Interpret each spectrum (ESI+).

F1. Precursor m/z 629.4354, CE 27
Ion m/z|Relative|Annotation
629.4347|1000|precursor
335.2171|133|
317.2064|56|C18H30NaO3+
333.2012|38|C18H30NaO4+
133.0850|33|
195.0979|27|C9H16NaO3+
89.0592|25|
280.2332|14|
611.4256|14|C36H60NaO6+
247.1284|13|C13H20NaO3+
What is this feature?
C36H62NaO7+; most likely C36H62O7 as [M+Na]+. No structure assigned. Estimated probability 0.77. Retention time: 377 s.

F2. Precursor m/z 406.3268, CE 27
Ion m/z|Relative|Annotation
360.3212|1000|C22H43NNaO+
406.3263|583|precursor
283.2614|88|C18H35O2+
95.0846|30|
81.0691|20|
What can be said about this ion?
Best ion formula, uncertain: C23H45NNaO3+. A better scan would help confirm this. Estimated probability 0.89. Retention time: 377 s.
Ranked candidates for C23H45NO3 [M+Na]+: Serinolamide A, CCCCCCCCCCCCCC=CCCC(=O)N(C)C(CO)COC 0.25 | none of these 0.75

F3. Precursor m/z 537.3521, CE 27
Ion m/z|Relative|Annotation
477.3307|1000|C30H46NaO3+
459.3202|249|
537.3514|229|precursor
447.3195|48|C29H44NaO2+
104.1064|25|
Which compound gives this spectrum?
Best ion formula, uncertain: C32H50NaO5+. Estimated probability 0.69. Retention time: 377 s.
Ranked candidates for C32H50O5 [M+Na]+: Alisol B 23-acetate, CC(=O)OC(CC(C)C1=C2CC(O)C3C4(C)CCC(=O)C(C)(C)C4CCC3(C)C2(C)CC1)C1OC1(C)C 0.37 | Integracide B, C=C(CCC(C)C1CC=C2C3=C(C(O)C(OC(C)=O)C21C)C1(C)CC(O)C(O)C(C)(C)C1CC3)C(C)C 0.09 | none of these 0.54

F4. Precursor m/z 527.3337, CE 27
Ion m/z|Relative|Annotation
133.1004|1000|C10H13+
89.0593|73|
147.0793|43|C10H11O+
328.2029|42|
327.2000|39|
91.0536|38|
134.0882|29|
409.2696|26|
Identity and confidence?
C32H47O6+; most likely C32H46O6 as [M+H]+. No structure assigned. Estimated probability 0.76. Retention time: 377 s.

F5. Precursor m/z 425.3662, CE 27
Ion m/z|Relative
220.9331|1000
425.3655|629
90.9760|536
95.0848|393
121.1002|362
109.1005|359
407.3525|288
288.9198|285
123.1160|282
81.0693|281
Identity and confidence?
Precursor loses H2O to 407.3525. Small ions: 123.1160 C9H15+, 121.1002 C9H13+, 109.1005 C8H13+, 95.0848 C7H11+, 81.0693 C6H9+. Retention time: 377 s.

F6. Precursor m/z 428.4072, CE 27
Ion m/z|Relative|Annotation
428.4072|1000|precursor
200.1995|520|C12H26NO+
255.2301|446|C16H31O2+
85.0280|271|C4H5O2+
148.8402|57|
369.2979|43|
148.8506|38|
359.0257|30|
148.8298|28|
148.8619|25|
Identity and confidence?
Best ion formula, uncertain: C26H54NO3+. Estimated probability 0.58. Retention time: 378 s.

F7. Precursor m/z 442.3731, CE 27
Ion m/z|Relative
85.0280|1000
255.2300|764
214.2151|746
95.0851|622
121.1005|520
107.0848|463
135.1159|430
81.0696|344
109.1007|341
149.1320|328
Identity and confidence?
Ion formula C30H49O2+; adduct and structure open. Likely class: Prenol lipids. What was isolated is the M+1 isotope of that ion. Estimated probability 0.93. Retention time: 378 s.

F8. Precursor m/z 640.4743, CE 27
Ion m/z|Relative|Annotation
277.2143|1000|C18H29O2+
95.0850|666|C7H11+
125.0954|592|C8H13O+
121.1004|553|C9H13+
81.0695|518|C6H9+
109.1006|477|C8H13+
133.1003|464|C10H13+
189.1110|458|C9H17O4+
293.2090|451|C18H29O3+
97.1008|436|C7H13+
Which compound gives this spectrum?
Best ion formula, uncertain: C36H66NO8+. Estimated probability 0.51. Retention time: 378 s.

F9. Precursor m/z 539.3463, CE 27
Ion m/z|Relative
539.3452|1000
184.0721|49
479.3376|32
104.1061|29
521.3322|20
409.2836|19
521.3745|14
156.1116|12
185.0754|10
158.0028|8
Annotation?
Precursor loses H2O to 521.3322. Small ions: 104.1061 C5H14NO+. Retention time: 379 s.

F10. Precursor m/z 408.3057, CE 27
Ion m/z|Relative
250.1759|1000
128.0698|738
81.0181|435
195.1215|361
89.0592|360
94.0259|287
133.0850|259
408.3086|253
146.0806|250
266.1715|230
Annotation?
Small ions: 146.0806 C6H12NO3+, 89.0592 C4H9O2+. Retention time: 379 s.

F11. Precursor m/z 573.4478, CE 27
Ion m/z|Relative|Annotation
459.3430|1000|C29H47O4+
277.2148|885|C18H29O2+
573.4477|875|precursor
555.4380|633|C36H59O4+
399.3233|544|C27H43O2+
291.2298|418|C19H31O2+
417.3337|416|C27H45O3+
387.3222|385|C26H43O2+
537.4261|379|C36H57O3+
95.0849|363|C7H11+
What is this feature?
Best ion formula, uncertain: C36H61O5+. Estimated probability 0.65. Retention time: 379 s.

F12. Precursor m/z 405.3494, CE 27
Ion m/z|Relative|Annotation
405.3488|1000|precursor
95.0851|221|C7H11+
109.1006|194|C8H13+
81.0695|176|C6H9+
121.1005|153|C9H13+
159.1158|148|C12H15+
173.1317|143|C13H17+
135.1160|140|C10H15+
107.0849|120|C8H11+
201.1624|119|C15H21+
What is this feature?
Ion formula C30H45+; adduct and structure open. A better scan would help confirm this. Estimated probability 0.95. Retention time: 380 s.

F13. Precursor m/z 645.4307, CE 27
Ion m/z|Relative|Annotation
221.1135|1000|C11H18NaO3+
263.1237|673|C13H20NaO4+
333.2014|646|C18H30NaO4+
335.2176|349|
89.0591|244|
191.1029|225|C10H16NaO2+
195.0977|215|C9H16NaO3+
133.0850|173|
165.0511|143|C7H10NaO3+
334.2098|131|
Identity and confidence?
Best ion formula, uncertain: C36H62NaO8+. Another ion of the same compound would help confirm this. Estimated probability 0.67. Retention time: 380 s.

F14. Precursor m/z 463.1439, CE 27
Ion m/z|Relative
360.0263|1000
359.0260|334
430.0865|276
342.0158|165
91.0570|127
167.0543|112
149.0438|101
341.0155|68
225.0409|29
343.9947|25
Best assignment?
Likely siloxane background ion. A better scan would help confirm this. Estimated probability 0.93. Retention time: 380 s.

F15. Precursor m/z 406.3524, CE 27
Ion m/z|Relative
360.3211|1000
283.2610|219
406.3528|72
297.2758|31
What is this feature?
Best ion formula, uncertain: C30H45+. What was isolated is the M+1 isotope of that ion. The spectrum may be mixed. Retention time: 381 s.

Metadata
Source: Helicoverpa armigera
Instrument: Thermo Fusion Tribrid Orbitrap
Medium: artificial diet
Treatment: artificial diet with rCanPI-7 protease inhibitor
Method: positive mode
Time: early response (0.5-6 h)
Material: whole larvae
Sample: sample source: Early
Study: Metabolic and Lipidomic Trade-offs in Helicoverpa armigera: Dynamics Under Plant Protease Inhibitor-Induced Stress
